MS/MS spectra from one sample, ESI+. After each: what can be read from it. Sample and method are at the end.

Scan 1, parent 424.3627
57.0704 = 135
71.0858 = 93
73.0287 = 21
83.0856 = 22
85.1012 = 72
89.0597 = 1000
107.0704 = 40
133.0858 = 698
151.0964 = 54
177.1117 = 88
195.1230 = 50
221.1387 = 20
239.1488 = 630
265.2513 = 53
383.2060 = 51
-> Main product ions: 239.1488 C10H23O6+, 57.0704 C4H9+. Likely Laureth-5, CCCCCCCCCCCCOCCOCCOCCOCCOCCO or a close isomer (C22H46O6, [M+NH4]+). Estimated probability 0.76. Eluted at 5.6 min.
Chance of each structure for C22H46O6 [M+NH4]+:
Laureth-5, CCCCCCCCCCCCOCCOCCOCCOCCOCCO, p=48%
CCCCCCCCCCC(C)OCCOCCOCCOCCOCCO, p=17%
CCCCCCCCCC(CC)OCCOCCOCCOCCOCCO, p=9%
CCCCCCCC(CCCC)OCCOCCOCCOCCOCCO, p=4%
none of these, p=22%

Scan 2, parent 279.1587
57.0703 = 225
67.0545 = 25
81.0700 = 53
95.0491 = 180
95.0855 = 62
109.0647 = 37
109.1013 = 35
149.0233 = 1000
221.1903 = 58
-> Assigned ions: 149.0233 C8H5O3+, 95.0855 C7H11+, 95.0491 C6H7O+, 81.0700 C6H9+, 57.0703 C4H9+. Ion C16H23O4+, likely [M+H]+ of C16H22O4; structure open. Likely class: Benzene and substituted derivatives. Estimated probability 0.95. Eluted at 5.6 min.
Chance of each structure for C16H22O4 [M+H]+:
Dibutyl phthalate, CCCCOC(=O)c1ccccc1C(=O)OCCCC, p=30%
Diisobutyl phthalate, CC(C)COC(=O)c1ccccc1C(=O)OCC(C)C, p=15%
none of these, p=55%

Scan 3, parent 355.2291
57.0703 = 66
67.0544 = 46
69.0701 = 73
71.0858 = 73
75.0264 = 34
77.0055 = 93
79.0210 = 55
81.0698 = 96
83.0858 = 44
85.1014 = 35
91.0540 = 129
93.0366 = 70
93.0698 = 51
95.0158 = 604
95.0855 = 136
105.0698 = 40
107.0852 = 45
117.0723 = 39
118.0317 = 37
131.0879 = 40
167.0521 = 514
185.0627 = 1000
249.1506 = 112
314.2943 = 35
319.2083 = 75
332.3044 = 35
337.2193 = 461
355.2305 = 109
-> Losses from the precursor: H2O to 337.2193. Fragment formulas: 337.2193 C20H33O2S+, 185.0627 C9H13O2S+, 167.0521 C9H11OS+, 95.0158 C2H7O2S+. Best ion formula, uncertain: C20H35O3S+. Estimated probability 0.53. Eluted at 4.9 min.

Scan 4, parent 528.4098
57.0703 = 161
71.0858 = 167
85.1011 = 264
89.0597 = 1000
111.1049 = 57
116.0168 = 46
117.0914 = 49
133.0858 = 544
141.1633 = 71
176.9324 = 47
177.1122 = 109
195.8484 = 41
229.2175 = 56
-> Likely CCCCCCCCCCOCCOCCOCCOCCOCCOCCOCCOCCO or a close isomer (C26H54O9, [M+NH4]+). Estimated probability 0.70. Eluted at 5.3 min.
Chance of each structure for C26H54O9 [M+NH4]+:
CCCCCCCCCCOCCOCCOCCOCCOCCOCCOCCOCCO, p=70%
none of these, p=30%

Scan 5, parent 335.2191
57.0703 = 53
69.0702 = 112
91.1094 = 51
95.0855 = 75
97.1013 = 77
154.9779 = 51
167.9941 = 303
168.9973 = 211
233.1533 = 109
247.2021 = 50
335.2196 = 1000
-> Best ion formula, uncertain: C18H32NaO4+. This ion alone may not settle the call. Eluted at 4.7 min.

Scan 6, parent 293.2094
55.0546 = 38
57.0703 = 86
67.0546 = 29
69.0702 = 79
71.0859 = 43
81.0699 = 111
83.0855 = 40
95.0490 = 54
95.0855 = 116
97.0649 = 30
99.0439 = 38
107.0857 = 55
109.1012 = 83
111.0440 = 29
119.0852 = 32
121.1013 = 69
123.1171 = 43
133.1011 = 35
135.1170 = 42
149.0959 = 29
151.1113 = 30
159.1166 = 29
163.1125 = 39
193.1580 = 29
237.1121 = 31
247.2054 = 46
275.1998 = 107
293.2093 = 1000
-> Losses from the precursor: H2O to 275.1998. By mass alone: 95.0855 C7H11+, 81.0699 C6H9+, 57.0703 C4H9+. Eluted at 5.2 min.

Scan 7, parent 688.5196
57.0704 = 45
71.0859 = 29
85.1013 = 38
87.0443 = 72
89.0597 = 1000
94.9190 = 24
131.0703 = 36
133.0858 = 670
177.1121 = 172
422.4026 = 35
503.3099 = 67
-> Ion C34H74NO12+, likely [M+NH4]+ of C34H70O12; structure open. Likely class: Organooxygen compounds. Estimated probability 0.88. Eluted at 5.5 min.
Chance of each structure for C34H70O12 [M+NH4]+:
CCCCCCCCCCCCOCCOCCOCCOCCOCCOCCOCCOCCOCCOCCOCCO, p=36%
CCCCCCCCCCC(C)OCCOCCOCCOCCOCCOCCOCCOCCOCCOCCOCCO (in silico), p=4%
none of these, p=60%

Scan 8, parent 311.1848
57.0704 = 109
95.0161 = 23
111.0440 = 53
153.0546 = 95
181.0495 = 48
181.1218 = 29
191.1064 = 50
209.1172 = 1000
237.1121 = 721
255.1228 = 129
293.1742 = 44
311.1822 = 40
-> Losses from the precursor: C4H8 to 255.1228. Ion C17H27O5+, likely [M+H]+ of C17H26O5; structure open. Estimated probability 0.83. Eluted at 4.2 min.

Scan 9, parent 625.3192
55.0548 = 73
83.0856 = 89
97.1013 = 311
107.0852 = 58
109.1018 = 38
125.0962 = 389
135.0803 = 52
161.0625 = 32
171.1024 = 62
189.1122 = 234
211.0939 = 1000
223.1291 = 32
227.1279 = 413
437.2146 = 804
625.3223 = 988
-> Best ion formula, uncertain: C30H50NaO12+. Eluted at 4.7 min.

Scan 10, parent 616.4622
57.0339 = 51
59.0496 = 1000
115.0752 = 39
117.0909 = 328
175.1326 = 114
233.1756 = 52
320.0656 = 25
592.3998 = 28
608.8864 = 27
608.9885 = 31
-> [M+NH4]+ of C30H62O11, probably PPG (10), CC(O)COC(C)COC(C)COC(C)COC(C)COC(C)COC(C)COC(C)COC(C)COC(C)CO. Likely class: Organooxygen compounds. Estimated probability 0.81. Eluted at 4.5 min.
Chance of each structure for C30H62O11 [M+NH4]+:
PPG (10), CC(O)COC(C)COC(C)COC(C)COC(C)COC(C)COC(C)COC(C)COC(C)COC(C)CO, p=81%
CC(O)COC(C)COC(C)COC(C)COC(C)COCC(C)OCC(C)OCC(C)OCC(C)OCC(C)O, p=6%
none of these, p=13%

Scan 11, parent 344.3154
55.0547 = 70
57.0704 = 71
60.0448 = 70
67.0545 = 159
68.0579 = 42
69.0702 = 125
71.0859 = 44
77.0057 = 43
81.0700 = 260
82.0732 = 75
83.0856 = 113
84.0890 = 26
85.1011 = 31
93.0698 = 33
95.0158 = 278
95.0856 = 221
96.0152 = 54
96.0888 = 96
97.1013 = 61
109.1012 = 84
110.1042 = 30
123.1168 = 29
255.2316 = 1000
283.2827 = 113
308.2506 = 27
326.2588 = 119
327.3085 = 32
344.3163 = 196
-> Candidate ion formulas, none certain: C20H42NO3+ (score 0.66, explains 65%). If right, neutral C20H41NO3, [M+H]+. Under C20H42NO3+: fragment formulas: 255.2316 C16H31O2+, 81.0700 C6H9+. Eluted at 5.3 min.

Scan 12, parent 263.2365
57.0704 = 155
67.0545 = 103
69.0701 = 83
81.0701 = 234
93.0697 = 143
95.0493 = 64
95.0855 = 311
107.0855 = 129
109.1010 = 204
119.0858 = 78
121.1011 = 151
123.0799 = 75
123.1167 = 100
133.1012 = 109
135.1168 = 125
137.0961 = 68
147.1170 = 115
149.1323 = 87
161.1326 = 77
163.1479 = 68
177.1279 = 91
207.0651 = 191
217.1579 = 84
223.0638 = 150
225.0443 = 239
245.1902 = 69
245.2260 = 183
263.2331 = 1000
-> Losses from the precursor: H2O to 245.2260. By mass alone: 109.1010 C8H13+, 95.0855 C7H11+, 81.0701 C6H9+. Eluted at 4.9 min.

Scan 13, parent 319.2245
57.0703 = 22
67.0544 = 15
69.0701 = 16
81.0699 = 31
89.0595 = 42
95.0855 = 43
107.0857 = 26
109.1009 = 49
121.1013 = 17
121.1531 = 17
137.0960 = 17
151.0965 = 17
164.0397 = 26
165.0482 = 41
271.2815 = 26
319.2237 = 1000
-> A weak lead: FA 18:2;O, C18H32O3, [M+Na]+. This ion alone may not settle the call. Estimated probability 0.52. Eluted at 5.1 min.

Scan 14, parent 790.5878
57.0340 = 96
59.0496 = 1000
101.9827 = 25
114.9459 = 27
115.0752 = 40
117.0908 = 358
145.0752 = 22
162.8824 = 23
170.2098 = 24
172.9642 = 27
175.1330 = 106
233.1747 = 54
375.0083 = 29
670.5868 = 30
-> Peaks explained: 175.1330 C9H19O3+, 117.0908 C6H13O2+, 59.0496 C3H7O+, 57.0340 C3H5O+. [M+NH4]+ of C39H80O14, probably CC(O)COC(C)COC(C)COC(C)COC(C)COC(C)COC(C)COC(C)COC(C)COC(C)COC(C)COC(C)COC(C)CO. Estimated probability 0.76. Eluted at 5.2 min.
Chance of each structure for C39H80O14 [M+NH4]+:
CC(O)COC(C)COC(C)COC(C)COC(C)COC(C)COC(C)COC(C)COC(C)COC(C)COC(C)COC(C)COC(C)CO, p=76%
none of these, p=24%

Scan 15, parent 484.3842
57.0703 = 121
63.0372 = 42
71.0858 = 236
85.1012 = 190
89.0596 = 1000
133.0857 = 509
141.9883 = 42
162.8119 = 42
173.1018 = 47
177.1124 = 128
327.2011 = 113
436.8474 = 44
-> Fragment formulas: 133.0857 C6H13O3+, 89.0596 C4H9O2+, 85.1012 C6H13+, 71.0858 C5H11+. Tentatively CCCCCCCCCCOCCOCCOCCOCCOCCOCCOCCO or a related isomer (C24H50O8, [M+NH4]+). Estimated probability 0.65. Eluted at 5.3 min.
Chance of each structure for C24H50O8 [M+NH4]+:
CCCCCCCCCCOCCOCCOCCOCCOCCOCCOCCO, p=65%
none of these, p=35%

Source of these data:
MS platform: Q Exactive
Run type: blank
Project: Bacteriophage
MassIVE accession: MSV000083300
